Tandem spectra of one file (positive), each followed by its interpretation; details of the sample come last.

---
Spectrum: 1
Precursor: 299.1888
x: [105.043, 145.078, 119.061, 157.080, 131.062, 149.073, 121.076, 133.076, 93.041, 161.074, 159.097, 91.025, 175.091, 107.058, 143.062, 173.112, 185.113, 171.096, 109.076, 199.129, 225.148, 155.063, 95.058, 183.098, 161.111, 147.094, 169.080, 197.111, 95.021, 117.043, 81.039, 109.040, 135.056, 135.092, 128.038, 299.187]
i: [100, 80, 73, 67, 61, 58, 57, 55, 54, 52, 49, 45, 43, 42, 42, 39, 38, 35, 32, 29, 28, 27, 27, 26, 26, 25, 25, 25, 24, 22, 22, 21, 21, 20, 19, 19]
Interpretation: By mass alone: 135.092 C8H11N2+, 121.076 C7H9N2+, 109.076 C6H9N2+. Formula: undetermined. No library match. Elutes at 203 s.

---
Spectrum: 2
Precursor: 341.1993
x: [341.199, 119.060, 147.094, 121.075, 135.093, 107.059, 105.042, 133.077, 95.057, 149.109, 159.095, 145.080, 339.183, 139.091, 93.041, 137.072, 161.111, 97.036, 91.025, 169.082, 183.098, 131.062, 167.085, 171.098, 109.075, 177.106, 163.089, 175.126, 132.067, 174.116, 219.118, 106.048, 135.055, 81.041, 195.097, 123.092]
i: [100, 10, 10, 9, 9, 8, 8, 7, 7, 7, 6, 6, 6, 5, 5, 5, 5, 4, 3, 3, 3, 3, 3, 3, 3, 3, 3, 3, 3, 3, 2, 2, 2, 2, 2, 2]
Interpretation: By mass alone: 123.092 C7H11N2+. Formula: undetermined. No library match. Elutes at 206 s.

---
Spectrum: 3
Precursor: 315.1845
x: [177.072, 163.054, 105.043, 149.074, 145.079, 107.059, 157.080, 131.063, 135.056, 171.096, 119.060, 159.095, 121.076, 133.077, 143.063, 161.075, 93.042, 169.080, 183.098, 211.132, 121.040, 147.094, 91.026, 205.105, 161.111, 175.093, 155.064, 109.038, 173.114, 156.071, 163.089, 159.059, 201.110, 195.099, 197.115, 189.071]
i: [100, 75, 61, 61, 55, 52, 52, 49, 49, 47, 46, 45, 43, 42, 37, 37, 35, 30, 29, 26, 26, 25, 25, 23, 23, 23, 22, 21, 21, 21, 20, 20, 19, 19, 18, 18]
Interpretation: By mass alone: 121.076 C7H9N2+, 119.060 C7H7N2+. Formula: undetermined. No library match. Elutes at 211 s.

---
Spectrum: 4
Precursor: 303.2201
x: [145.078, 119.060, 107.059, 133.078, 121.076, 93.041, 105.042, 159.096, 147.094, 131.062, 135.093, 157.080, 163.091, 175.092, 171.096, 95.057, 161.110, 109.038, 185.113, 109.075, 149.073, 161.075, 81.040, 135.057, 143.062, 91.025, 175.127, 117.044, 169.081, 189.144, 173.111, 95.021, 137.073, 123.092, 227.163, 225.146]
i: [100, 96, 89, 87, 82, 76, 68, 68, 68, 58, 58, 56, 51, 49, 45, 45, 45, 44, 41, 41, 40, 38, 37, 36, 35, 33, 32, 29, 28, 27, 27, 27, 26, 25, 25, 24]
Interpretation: By mass alone: 123.092 C7H11N2+. Formula: undetermined. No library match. Elutes at 215 s.

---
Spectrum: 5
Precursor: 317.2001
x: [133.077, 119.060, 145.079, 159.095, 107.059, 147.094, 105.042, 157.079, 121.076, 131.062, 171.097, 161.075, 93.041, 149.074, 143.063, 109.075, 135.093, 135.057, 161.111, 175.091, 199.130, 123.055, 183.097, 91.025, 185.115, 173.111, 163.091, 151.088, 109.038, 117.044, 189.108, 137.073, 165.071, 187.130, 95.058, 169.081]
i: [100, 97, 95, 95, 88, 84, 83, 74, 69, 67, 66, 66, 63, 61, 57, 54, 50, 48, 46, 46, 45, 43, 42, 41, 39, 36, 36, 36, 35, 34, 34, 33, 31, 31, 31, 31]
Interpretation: By mass alone: 121.076 C7H9N2+, 119.060 C7H7N2+, 117.044 C7H5N2+. Formula: undetermined. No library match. Elutes at 218 s.

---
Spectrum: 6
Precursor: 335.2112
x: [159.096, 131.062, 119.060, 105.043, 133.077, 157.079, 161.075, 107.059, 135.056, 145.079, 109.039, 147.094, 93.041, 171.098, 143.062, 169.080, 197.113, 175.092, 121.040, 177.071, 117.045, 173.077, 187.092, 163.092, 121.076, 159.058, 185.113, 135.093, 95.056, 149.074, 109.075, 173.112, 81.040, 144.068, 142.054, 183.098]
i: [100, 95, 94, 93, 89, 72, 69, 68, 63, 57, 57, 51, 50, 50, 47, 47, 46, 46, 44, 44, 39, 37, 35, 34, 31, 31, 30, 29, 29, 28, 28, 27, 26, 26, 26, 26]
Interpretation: By mass alone: 121.076 C7H9N2+, 119.060 C7H7N2+, 117.045 C7H5N2+. Formula: undetermined. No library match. Elutes at 221 s.

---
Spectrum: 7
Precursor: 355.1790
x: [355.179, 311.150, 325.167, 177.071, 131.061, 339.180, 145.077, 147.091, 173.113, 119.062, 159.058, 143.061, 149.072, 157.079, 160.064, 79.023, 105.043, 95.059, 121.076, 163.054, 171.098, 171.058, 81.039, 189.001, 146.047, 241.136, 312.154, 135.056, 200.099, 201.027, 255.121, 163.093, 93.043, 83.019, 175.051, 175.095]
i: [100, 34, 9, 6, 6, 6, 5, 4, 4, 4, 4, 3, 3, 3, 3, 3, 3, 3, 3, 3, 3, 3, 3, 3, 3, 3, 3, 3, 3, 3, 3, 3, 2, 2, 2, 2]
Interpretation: Losses from the precursor: CH2O to 325.167. By mass alone: 143.061 C9H7N2+, 131.061 C8H7N2+, 121.076 C7H9N2+. Formula: undetermined. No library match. Elutes at 222 s.

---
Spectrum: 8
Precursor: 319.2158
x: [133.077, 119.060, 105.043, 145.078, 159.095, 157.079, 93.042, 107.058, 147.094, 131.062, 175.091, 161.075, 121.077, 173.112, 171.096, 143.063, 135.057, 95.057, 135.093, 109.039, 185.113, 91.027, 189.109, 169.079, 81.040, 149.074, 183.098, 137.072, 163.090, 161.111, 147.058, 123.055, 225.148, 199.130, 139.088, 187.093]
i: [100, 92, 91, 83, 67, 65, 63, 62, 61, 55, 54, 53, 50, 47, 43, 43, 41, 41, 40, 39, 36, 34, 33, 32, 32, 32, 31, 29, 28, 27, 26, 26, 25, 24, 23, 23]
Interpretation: By mass alone: 119.060 C7H7N2+. Formula: undetermined. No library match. Elutes at 226 s.

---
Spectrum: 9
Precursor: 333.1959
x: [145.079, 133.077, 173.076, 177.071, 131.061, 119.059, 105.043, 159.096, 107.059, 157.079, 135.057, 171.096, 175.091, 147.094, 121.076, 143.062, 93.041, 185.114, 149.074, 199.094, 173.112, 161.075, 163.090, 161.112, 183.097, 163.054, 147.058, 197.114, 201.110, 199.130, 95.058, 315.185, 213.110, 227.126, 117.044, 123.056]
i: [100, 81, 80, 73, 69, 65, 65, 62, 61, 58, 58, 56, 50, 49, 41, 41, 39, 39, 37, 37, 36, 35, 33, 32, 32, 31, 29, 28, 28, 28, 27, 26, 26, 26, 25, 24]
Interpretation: Losses from the precursor: H2O to 315.185. By mass alone: 121.076 C7H9N2+, 117.044 C7H5N2+. Formula: undetermined. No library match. Elutes at 228 s.

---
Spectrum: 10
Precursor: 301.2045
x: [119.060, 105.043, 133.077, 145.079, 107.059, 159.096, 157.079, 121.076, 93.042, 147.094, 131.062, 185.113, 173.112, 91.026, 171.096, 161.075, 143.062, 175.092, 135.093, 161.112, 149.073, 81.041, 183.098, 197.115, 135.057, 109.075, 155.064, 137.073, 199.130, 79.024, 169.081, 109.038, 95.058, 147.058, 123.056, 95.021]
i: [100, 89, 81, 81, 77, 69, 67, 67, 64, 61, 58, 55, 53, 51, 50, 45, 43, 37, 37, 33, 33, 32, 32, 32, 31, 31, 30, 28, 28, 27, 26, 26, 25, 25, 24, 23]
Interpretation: By mass alone: 123.056 C6H7N2O+. Formula: undetermined. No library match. Elutes at 228 s.

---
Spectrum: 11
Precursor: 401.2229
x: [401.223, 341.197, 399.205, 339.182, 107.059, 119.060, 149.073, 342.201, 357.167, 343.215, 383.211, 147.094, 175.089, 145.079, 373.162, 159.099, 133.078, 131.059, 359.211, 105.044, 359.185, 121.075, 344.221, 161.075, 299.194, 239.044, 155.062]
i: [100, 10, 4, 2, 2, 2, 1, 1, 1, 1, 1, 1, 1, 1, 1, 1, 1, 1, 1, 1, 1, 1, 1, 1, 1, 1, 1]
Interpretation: Losses from the precursor: H2O to 383.211. By mass alone: 121.075 C7H9N2+, 119.060 C7H7N2+, 105.044 C6H5N2+. Formula: undetermined. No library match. Elutes at 232 s.

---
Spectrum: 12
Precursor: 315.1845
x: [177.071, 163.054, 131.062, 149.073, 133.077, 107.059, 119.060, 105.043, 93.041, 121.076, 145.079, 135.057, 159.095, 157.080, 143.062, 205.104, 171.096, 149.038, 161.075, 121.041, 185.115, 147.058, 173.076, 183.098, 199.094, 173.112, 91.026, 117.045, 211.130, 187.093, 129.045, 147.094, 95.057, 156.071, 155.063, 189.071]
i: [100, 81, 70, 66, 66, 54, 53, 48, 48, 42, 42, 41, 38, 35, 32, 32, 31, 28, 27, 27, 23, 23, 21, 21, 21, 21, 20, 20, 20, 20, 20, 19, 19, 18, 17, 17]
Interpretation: By mass alone: 129.045 C8H5N2+, 121.076 C7H9N2+, 119.060 C7H7N2+, 117.045 C7H5N2+. Formula: undetermined. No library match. Elutes at 234 s.

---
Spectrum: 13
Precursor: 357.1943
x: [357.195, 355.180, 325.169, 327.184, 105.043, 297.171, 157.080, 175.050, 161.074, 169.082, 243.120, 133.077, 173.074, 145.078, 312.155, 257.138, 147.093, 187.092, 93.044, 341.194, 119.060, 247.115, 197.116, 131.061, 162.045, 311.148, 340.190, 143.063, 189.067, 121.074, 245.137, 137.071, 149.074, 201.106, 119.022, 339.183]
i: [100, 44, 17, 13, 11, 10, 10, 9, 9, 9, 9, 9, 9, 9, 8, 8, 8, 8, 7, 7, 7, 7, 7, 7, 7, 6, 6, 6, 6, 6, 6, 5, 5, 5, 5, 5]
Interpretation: Losses from the precursor: H2O to 339.183, CH2O to 327.184. By mass alone: 137.071 C7H9N2O+, 119.060 C7H7N2+, 93.044 C5H5N2+. Formula: undetermined. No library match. Elutes at 237 s.

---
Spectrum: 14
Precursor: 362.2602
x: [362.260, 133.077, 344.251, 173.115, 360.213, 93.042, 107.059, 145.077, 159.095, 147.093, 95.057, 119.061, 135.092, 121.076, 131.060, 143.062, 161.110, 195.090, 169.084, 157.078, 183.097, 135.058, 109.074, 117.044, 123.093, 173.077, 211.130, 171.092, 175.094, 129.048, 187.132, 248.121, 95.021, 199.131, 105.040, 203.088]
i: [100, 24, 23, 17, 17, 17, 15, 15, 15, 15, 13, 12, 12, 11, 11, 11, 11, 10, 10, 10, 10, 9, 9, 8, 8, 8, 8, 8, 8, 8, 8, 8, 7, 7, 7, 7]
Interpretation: By mass alone: 171.092 C11H11N2+, 135.092 C8H11N2+, 131.060 C8H7N2+, 121.076 C7H9N2+. Formula: undetermined. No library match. Elutes at 239 s.

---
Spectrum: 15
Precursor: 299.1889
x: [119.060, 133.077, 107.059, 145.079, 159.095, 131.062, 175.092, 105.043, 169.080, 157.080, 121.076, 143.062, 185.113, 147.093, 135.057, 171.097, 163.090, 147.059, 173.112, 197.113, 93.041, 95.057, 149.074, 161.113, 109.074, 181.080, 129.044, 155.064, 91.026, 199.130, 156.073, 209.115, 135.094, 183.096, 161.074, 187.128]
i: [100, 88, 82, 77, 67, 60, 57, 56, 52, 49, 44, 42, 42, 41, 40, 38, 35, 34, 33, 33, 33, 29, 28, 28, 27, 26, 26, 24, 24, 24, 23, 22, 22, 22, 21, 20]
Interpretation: By mass alone: 121.076 C7H9N2+. Formula: undetermined. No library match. Elutes at 243 s.

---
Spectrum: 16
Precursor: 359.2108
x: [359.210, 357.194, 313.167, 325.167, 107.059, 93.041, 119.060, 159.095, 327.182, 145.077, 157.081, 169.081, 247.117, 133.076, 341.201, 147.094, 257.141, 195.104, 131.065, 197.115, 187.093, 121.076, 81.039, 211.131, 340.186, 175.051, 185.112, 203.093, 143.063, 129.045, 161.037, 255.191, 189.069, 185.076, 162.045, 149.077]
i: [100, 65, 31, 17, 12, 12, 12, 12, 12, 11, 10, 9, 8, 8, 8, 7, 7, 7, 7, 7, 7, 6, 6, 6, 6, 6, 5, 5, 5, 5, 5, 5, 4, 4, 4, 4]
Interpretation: By mass alone: 129.045 C8H5N2+, 121.076 C7H9N2+. Formula: undetermined. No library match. Elutes at 244 s.

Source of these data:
Organism or sample type: Sarcophyton glaucum
MS platform: maXis
Preparation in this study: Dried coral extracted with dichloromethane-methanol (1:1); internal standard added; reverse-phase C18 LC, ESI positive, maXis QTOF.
Latitude and longitude as deposited: 7.08 N, 134.26 E
Method: C18 reverse phase, ESI positive, maXis
Material: soft coral tissue, dried
Extract: dichloromethane-methanol (1:1)
Genotype: clade F
Data set: Sarcophyton coral samples from Palau
